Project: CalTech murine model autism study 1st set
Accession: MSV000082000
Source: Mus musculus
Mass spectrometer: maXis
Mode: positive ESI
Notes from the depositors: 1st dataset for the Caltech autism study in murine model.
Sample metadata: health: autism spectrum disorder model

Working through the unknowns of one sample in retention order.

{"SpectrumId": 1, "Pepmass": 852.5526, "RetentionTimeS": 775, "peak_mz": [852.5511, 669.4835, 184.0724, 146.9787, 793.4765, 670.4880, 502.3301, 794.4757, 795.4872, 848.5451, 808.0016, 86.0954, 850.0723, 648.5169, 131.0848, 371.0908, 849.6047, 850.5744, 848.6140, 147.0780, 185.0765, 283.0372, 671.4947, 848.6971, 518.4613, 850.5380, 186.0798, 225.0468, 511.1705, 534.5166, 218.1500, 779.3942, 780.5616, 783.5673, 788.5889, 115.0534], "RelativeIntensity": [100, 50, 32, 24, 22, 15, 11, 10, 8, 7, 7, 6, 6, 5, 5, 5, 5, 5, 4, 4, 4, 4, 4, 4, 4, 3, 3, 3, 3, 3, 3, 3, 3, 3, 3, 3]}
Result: Likely the lipid PC 42:11 (C50H78NO8P, [M+H]+). (p = 0.74).
Peak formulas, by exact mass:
86.0954 = C5H12N+
115.0534 = C9H7+
131.0848 = C10H11+
184.0724 = C5H15NO4P+
371.0908 = C23H15O5+
502.3301 = C33H44NO3+
671.4947 = C38H72O7P+
780.5616 = C48H79NO5P+ (C2O3 lost)
793.4765 = C47H70O8P+ (C3H9N lost)
852.5511 = precursor

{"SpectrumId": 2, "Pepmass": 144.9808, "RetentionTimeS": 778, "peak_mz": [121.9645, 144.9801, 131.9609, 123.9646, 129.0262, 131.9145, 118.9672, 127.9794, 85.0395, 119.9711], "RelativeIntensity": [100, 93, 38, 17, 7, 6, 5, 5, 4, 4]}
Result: Likely inorganic or metal-containing ion. (p = 0.80)

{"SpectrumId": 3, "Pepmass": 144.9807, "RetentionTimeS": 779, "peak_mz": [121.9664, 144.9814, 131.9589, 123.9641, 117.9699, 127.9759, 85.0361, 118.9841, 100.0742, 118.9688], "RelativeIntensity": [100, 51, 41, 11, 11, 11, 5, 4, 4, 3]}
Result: Likely inorganic or metal-containing ion. (p = 0.80)

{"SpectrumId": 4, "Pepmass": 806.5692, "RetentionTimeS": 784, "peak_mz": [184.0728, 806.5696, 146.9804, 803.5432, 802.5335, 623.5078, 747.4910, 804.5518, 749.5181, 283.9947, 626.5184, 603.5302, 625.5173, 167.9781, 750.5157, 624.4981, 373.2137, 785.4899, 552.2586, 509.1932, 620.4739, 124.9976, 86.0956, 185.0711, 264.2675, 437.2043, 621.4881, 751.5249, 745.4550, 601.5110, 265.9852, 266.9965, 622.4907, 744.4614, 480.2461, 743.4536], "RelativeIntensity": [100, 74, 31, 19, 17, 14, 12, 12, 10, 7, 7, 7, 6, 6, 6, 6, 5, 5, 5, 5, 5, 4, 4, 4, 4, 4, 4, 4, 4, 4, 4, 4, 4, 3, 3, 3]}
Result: Ion C46H81NO8P+, likely [M+H]+ of C46H80NO8P; structure open. (p = 0.78).
Peak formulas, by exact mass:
86.0956 = C5H12N+
184.0728 = C5H15NO4P+
264.2675 = C18H34N+
283.9947 = C10H7NO7P+
373.2137 = C26H29O2+
437.2043 = C23H34O6P+
603.5302 = C39H71O4+
625.5173 = C41H69O4+
747.4910 = C43H72O8P+ (C3H9N lost)
751.5249 = C43H76O8P+ (C3H5N lost)
806.5696 = precursor

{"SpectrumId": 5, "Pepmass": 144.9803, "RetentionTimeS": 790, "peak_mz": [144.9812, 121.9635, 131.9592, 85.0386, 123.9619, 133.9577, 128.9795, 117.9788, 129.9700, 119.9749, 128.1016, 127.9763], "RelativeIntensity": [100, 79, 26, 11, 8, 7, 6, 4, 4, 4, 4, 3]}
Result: Likely inorganic or metal-containing ion. (p = 0.80)

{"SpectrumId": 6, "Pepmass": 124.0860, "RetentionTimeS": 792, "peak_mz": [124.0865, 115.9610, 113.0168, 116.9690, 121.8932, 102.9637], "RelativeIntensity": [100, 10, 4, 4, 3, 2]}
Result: Tentative composition C6H10N3+. A better scan would help confirm this.

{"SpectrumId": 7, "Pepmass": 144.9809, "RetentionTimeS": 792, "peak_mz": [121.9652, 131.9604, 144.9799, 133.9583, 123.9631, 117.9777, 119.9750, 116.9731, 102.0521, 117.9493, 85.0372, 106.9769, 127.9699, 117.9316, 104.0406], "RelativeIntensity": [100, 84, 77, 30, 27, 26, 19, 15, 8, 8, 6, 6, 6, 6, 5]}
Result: Likely inorganic or metal-containing ion. (p = 0.80)

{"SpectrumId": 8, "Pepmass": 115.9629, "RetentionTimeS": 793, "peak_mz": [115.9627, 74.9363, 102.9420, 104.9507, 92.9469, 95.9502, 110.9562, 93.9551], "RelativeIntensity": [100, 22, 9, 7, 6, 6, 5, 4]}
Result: Likely inorganic or metal-containing ion. A better scan would help confirm this. (p = 0.69)

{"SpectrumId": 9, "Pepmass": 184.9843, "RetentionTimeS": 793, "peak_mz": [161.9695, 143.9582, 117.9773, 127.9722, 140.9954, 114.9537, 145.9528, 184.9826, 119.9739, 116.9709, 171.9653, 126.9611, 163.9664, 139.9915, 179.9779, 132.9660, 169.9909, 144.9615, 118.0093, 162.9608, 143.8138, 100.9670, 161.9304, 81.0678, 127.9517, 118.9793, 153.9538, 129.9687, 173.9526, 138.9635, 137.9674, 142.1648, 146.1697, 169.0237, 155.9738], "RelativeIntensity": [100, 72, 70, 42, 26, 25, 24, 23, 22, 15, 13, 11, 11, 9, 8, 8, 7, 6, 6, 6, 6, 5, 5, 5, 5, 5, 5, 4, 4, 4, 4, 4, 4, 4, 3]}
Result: Likely inorganic or metal-containing ion. (p = 0.80)

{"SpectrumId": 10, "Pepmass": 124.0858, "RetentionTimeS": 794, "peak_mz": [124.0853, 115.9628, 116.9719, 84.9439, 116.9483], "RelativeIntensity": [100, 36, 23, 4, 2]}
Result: Likely inorganic or metal-containing ion. (p = 0.80)

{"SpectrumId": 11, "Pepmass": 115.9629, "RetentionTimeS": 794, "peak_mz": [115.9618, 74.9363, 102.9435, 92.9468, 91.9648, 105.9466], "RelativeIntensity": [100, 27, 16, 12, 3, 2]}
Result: Likely inorganic or metal-containing ion. A better scan would help confirm this. (p = 0.78)

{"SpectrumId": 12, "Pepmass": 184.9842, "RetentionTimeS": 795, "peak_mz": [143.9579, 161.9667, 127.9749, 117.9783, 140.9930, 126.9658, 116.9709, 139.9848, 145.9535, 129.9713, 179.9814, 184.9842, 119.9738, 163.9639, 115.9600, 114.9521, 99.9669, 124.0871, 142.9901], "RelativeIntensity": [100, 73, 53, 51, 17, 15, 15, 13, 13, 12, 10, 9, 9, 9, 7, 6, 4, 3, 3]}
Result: Likely inorganic or metal-containing ion. (p = 0.80)

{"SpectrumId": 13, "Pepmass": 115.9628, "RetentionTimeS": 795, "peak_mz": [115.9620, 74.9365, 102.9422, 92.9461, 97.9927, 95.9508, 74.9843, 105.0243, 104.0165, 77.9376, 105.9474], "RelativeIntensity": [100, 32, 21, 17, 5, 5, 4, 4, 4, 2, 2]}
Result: Likely inorganic or metal-containing ion. A better scan would help confirm this. (p = 0.78)

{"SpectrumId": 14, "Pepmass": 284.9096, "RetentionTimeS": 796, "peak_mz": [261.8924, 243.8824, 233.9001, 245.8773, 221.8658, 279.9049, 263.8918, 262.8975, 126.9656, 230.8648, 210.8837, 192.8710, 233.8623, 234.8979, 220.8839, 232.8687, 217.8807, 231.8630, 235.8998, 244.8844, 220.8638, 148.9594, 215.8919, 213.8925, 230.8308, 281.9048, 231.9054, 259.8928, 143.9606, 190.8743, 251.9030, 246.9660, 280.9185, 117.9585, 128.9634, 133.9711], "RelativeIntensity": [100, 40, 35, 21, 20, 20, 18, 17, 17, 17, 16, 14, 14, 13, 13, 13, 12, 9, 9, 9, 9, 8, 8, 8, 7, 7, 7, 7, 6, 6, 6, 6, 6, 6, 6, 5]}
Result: Likely inorganic or metal-containing ion. (p = 0.65)

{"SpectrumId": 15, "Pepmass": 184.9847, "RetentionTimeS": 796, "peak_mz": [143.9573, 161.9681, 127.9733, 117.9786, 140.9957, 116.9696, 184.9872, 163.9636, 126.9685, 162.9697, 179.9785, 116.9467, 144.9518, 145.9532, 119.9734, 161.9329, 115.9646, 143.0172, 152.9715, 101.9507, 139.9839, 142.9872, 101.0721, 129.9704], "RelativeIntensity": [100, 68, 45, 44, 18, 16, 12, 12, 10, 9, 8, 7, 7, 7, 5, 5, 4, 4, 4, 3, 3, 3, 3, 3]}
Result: Likely inorganic or metal-containing ion. (p = 0.80)

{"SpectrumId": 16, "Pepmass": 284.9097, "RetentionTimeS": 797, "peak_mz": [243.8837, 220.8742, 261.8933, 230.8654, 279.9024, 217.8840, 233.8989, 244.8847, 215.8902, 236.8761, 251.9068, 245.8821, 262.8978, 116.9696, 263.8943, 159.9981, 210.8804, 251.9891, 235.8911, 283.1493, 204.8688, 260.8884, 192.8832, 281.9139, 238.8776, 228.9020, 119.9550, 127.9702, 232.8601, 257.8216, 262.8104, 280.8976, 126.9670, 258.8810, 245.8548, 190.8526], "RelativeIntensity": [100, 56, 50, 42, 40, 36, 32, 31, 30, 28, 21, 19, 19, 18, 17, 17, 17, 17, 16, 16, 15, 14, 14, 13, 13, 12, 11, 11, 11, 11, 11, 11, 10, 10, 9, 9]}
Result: Likely inorganic or metal-containing ion. (p = 0.65)
